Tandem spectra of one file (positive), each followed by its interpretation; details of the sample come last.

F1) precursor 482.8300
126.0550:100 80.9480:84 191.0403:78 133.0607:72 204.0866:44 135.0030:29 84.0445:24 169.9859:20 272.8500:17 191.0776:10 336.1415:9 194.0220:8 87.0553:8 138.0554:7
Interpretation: Low-mass fragments fit 126.0550 C6H8NO2+, 87.0553 C3H7N2O+, 84.0445 C4H6NO+. Possible markers: 84.0445 (glutamate or glutamine fragment). No formula scored well. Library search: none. Retention 0.3 min.

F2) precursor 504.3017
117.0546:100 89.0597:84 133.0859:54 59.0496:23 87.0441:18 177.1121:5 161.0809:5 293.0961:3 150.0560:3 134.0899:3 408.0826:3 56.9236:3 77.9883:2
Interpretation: [M+NH4]+ of C21H42O12, probably COC(=O)COCCOCCOCCOCCOCCOCCOCCOCCOCCO. Likely class: Carboxylic acids and derivatives. (p = 0.78). Retention 3.1 min.
Possible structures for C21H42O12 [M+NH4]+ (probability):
  0.78 COC(=O)COCCOCCOCCOCCOCCOCCOCCOCCOCCO
  0.22 not listed

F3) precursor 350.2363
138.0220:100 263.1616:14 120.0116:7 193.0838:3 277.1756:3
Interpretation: Formula candidates: C17H36NO4S+ 0.67. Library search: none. Retention 5.6 min.

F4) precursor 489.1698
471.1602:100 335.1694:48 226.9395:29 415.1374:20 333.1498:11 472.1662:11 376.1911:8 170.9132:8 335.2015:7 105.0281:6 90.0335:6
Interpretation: Mass differences fit H2O to 471.1602. Low-mass fragments fit 90.0335 C6H4N+. No formula scored well. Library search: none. Retention 6.0 min.

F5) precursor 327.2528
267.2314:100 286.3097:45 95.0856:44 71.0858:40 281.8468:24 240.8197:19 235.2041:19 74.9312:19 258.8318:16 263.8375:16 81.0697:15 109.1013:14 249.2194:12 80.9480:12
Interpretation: Mass differences fit C2H4O2 to 267.2314. The ion is C19H35O4+. Retention 7.6 min.

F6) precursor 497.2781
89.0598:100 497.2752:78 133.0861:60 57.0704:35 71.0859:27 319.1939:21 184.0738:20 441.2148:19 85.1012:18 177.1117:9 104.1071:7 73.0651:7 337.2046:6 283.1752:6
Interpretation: Mass differences fit C4H8 to 441.2148. Low-mass fragments fit 133.0861 C6H13O3+, 89.0598 C4H9O2+, 57.0704 C4H9+. Possible markers: 133.0861 (polyethylene glycol unit), 89.0598 (polyethylene glycol unit). Formula candidates: C23H45O9S+ 0.11. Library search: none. Retention 7.9 min.

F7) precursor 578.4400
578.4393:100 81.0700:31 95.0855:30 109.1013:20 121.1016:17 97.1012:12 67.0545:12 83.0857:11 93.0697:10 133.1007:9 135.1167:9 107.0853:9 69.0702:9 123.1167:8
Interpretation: Low-mass fragments fit 109.1013 C8H13+, 95.0855 C7H11+, 81.0700 C6H9+. Formula candidates: C34H60NO6+ 0.57. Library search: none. Retention 8.8 min.

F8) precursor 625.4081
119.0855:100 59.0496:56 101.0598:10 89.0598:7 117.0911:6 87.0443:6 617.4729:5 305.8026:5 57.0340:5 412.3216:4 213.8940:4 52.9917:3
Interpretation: Low-mass fragments fit 119.0855 C9H11+, 101.0598 C5H9O2+, 59.0496 C3H7O+. Formula candidates: C38H57O7+ 0.27. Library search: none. Retention 9.3 min.

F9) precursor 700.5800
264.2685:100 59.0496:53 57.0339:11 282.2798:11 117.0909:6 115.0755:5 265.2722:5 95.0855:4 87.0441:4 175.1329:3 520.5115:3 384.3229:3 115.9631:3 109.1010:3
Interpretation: Low-mass fragments fit 117.0909 C6H13O2+, 59.0496 C3H7O+, 57.0339 C3H5O+. No formula scored well. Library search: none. Retention 9.7 min.

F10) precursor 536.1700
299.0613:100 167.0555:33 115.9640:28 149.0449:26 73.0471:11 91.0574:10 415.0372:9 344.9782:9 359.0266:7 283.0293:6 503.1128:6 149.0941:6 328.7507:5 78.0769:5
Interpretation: Reads as siloxane background ion. (p = 0.95). Retention 10.0 min.

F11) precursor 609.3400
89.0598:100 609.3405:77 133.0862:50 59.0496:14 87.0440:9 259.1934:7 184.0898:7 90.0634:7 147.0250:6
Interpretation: [M+Na]+ of C34H50O8, probably Cc1cc(CCC(=O)OCCOCCOCCOC(=O)CCc2cc(C)c(O)c(C(C)(C)C)c2)cc(C(C)(C)C)c1O. Likely class: Benzene and substituted derivatives. Another ion of the same compound would help confirm this. (p = 0.71). Retention 11.7 min.

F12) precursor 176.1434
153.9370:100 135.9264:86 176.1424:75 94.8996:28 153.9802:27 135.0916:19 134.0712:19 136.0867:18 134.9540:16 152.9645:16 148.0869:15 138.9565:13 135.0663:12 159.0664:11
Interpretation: Best ion formula, uncertain: C12H18N+. Retention 11.8 min.

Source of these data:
Sample origin: Mus musculus
Instrument: Q Exactive
Sample: strain: C57BL/6N; material: serum; extract: methanol-water (4:1); method: C18 reverse phase, positive mode, Q Exactive; treatment: sleep deprivation
Study: ONR Primary - plasma
